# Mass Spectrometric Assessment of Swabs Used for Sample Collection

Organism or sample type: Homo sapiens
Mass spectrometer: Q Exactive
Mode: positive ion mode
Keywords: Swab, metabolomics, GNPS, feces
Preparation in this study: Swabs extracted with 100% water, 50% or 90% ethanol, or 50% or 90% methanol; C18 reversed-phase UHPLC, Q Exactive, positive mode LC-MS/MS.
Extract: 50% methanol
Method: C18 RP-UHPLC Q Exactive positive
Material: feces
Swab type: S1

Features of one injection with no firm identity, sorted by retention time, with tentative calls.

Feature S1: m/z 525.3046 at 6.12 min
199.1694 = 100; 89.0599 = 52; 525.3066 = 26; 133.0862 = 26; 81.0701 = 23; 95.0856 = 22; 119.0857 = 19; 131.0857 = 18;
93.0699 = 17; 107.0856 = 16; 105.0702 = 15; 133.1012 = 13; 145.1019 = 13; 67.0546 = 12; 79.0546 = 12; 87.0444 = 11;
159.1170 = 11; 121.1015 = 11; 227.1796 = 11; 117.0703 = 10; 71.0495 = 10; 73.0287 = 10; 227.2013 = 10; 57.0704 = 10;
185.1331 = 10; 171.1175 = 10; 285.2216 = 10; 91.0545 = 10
Ranked ion formulas (unconfirmed): C28H45O9+ (100% of fragment height). If C28H45O9+: assigned ions: 285.2216 C20H29O+, 227.2013 C14H27O2+, 227.1796 C17H23+, 199.1694 C12H23O2+, 185.1331 C14H17+, 171.1175 C13H15+, 159.1170 C12H15+, 145.1019 C11H13+, 131.0857 C10H11+, 121.1015 C9H13+, 119.0857 C9H11+, 117.0703 C9H9+, 107.0856 C8H11+, 105.0702 C8H9+, 95.0856 C7H11+, 93.0699 C7H9+, 91.0545 C7H7+, 89.0599 C4H9O2+, 87.0444 C4H7O2+, 81.0701 C6H9+, 79.0546 C6H7+, 73.0287 C3H5O2+, 71.0495 C4H7O+, 67.0546 C5H7+, 57.0704 C4H9+.

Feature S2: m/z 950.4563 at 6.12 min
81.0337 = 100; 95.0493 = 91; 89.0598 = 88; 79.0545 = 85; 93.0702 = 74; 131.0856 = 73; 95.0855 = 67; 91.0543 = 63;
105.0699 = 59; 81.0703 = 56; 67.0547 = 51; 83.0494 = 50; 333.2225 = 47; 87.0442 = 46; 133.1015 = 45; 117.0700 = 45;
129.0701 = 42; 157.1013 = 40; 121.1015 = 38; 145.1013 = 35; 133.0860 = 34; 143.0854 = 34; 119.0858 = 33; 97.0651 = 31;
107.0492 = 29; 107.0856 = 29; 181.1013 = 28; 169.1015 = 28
Low-mass fragments fit 169.1015 C13H13+, 157.1013 C12H13+, 145.1013 C11H13+, 143.0854 C11H11+, 131.0856 C10H11+, 129.0701 C10H9+, 121.1015 C9H13+, 119.0858 C9H11+, 117.0700 C9H9+, 107.0856 C8H11+, 107.0492 C7H7O+, 105.0699 C8H9+, 97.0651 C6H9O+, 95.0855 C7H11+, 95.0493 C6H7O+, 93.0702 C7H9+, 91.0543 C7H7+, 89.0598 C4H9O2+, 87.0442 C4H7O2+, 83.0494 C5H7O+, 81.0703 C6H9+, 81.0337 C5H5O+, 79.0545 C6H7+, 67.0547 C5H7+. Possible markers: 91.0543 (benzyl or tropylium), 89.0598 (polyethylene glycol unit).

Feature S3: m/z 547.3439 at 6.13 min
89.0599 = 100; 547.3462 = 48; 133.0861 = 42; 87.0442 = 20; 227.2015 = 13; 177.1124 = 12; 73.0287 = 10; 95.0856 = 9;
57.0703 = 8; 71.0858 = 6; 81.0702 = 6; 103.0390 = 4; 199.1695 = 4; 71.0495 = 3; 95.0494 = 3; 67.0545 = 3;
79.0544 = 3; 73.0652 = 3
Low-mass fragments fit 95.0856 C7H11+, 89.0599 C4H9O2+, 87.0442 C4H7O2+, 81.0702 C6H9+, 73.0287 C3H5O2+, 71.0858 C5H11+, 57.0703 C4H9+. Possible markers: 89.0599 (polyethylene glycol unit).
